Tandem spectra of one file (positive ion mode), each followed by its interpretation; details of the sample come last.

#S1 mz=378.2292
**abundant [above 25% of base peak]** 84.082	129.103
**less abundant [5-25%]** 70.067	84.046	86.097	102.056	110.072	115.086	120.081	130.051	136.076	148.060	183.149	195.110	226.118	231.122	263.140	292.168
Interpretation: Fragments with one fitting formula: 148.060 C5H10NO4+, 115.086 C5H11N2O+, 86.097 C5H12N+. RT 3.2 min.

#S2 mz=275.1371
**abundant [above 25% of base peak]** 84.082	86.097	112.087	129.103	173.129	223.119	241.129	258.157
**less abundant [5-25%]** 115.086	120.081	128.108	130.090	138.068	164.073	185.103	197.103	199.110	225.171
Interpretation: Best ion formula, uncertain: C13H20N2NaO3+. Another ion of the same compound would help confirm this. (p = 0.72). RT 0.6 min.

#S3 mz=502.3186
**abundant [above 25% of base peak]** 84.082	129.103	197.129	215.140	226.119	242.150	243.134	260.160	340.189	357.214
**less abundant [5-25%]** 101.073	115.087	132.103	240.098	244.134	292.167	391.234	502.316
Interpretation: Fragments with one fitting formula: 115.087 C5H11N2O+. RT 3.2 min.

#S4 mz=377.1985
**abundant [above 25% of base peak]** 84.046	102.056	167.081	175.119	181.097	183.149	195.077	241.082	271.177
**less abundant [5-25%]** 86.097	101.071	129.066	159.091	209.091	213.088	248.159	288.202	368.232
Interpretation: Fragments with one fitting formula: 167.081 C8H11N2O2+, 159.091 C10H11N2+, 129.066 C5H9N2O2+, 101.071 C4H9N2O+. RT 2.6 min.

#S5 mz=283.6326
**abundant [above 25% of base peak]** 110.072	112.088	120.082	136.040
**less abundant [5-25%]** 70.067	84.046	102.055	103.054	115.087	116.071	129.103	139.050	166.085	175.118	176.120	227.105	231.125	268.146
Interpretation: No confident match or formula. RT 1.2 min.

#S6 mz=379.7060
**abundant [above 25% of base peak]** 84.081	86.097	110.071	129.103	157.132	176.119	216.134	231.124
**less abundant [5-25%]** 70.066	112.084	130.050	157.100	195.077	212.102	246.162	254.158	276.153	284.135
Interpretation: Fragments with one fitting formula: 130.050 C5H8NO3+, 110.071 C5H8N3+, 84.081 C5H10N+. RT 0.6 min.

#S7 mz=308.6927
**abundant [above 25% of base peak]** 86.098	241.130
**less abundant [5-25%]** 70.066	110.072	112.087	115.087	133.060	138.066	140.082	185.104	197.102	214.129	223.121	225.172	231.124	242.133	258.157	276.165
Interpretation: No annotation. RT 0.8 min.

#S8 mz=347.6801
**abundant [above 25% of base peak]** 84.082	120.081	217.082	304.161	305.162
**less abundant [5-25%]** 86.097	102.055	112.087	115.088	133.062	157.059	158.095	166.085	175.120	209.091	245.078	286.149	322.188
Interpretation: Fragments with one fitting formula: 112.087 C5H10N3+, 102.055 C4H8NO2+. RT 0.5 min.

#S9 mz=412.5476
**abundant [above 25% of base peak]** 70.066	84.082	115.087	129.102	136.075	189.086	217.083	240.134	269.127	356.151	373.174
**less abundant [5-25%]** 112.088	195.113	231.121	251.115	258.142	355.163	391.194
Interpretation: Fragments with one fitting formula: 115.087 C5H11N2O+. RT 3.4 min.

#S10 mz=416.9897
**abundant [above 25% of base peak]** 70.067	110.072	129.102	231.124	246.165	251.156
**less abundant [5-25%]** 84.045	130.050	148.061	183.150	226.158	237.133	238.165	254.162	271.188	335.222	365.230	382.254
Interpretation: Fragments with one fitting formula: 130.050 C5H8NO3+, 84.045 C4H6NO+. RT 3.0 min.

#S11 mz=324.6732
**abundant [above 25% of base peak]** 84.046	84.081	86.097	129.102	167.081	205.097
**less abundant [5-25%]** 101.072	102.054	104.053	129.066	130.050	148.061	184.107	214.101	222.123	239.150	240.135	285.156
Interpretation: Fragments with one fitting formula: 102.054 C4H8NO2+, 86.097 C5H12N+, 84.081 C5H10N+. RT 0.5 min.

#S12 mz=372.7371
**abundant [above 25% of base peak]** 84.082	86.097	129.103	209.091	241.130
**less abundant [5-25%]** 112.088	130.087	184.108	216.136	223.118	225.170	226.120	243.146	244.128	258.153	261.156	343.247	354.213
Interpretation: Fragments with one fitting formula: 130.087 C6H12NO2+, 86.097 C5H12N+. RT 0.4 min.

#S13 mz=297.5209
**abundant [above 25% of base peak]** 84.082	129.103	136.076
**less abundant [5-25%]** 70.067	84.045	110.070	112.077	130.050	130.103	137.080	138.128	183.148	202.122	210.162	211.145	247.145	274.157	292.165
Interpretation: Unknown. RT 0.4 min.

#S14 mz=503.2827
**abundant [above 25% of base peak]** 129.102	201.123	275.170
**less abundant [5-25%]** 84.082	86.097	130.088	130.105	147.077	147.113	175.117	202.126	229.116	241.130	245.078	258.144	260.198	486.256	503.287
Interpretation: Best ion formula, uncertain: C21H39N6O8+. (p = 0.53). RT 0.3 min.

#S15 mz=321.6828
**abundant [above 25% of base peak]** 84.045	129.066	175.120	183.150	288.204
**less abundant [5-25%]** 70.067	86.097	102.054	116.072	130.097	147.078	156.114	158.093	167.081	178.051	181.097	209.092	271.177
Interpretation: Fragments with one fitting formula: 102.054 C4H8NO2+. RT 0.5 min.

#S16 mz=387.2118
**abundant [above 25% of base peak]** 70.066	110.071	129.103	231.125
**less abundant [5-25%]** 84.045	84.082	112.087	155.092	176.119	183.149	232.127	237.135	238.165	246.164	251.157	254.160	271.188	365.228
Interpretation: Fragments with one fitting formula: 155.092 C6H11N4O+. RT 3.1 min.

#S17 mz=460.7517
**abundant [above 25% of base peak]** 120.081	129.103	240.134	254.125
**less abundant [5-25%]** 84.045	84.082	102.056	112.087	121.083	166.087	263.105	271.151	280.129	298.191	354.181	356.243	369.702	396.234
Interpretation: Fragments with one fitting formula: 84.045 C4H6NO+. RT 3.1 min.

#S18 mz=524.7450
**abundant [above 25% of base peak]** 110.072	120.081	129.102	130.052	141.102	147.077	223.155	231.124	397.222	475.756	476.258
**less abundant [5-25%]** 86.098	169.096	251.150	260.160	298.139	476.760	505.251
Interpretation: Fragments with one fitting formula: 141.102 C7H13N2O+. RT 0.5 min.

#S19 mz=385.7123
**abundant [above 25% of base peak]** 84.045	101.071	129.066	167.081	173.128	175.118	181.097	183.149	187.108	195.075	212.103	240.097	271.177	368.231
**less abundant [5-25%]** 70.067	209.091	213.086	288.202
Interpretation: Fragments with one fitting formula: 129.066 C5H9N2O2+, 101.071 C4H9N2O+. RT 0.6 min.

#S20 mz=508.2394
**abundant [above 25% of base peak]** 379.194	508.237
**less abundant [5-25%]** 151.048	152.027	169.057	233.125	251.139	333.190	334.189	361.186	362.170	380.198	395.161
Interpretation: C21H35N5NaO8+; most likely C21H35N5O8 as [M+Na]+. No structure assigned. Another ion of the same compound would help confirm this. (p = 0.71). RT 1.1 min.

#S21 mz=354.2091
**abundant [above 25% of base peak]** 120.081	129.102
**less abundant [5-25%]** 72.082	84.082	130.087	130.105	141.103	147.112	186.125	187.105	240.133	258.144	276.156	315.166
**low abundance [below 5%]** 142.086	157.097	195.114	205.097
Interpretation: Fragments with one fitting formula: 141.103 C7H13N2O+. RT 0.4 min.

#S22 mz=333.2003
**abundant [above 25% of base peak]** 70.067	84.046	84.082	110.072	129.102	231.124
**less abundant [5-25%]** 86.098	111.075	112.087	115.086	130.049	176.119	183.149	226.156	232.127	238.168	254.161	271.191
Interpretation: Fragments with one fitting formula: 130.049 C5H8NO3+, 112.087 C5H10N3+. RT 3.2 min.

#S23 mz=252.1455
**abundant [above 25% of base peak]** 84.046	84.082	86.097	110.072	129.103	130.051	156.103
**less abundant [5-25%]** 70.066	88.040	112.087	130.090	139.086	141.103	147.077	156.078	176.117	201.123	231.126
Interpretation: Best ion formula, uncertain: C11H18N5O2+. Another ion of the same compound would help confirm this. (p = 0.79). RT 0.3 min.

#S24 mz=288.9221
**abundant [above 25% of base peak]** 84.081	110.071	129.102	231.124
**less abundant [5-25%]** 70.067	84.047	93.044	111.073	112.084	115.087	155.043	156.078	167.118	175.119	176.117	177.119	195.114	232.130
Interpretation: Fragments with one fitting formula: 84.081 C5H10N+. RT 0.2 min.

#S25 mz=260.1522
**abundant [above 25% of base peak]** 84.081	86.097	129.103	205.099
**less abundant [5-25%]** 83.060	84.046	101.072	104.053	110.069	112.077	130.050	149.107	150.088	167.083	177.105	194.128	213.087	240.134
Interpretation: Fragments with one fitting formula: 149.107 C9H13N2+, 83.060 C4H7N2+. RT 0.5 min.

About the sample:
Source given for the study: food metagenome
Mass spectrometer: maXis
Preparation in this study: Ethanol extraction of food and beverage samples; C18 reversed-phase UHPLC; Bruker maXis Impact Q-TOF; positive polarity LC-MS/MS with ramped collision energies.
Extract: ethanol
Material: food and beverage
Method: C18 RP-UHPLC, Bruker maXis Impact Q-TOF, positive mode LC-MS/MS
Dataset: Global Foodomics dataset 3500
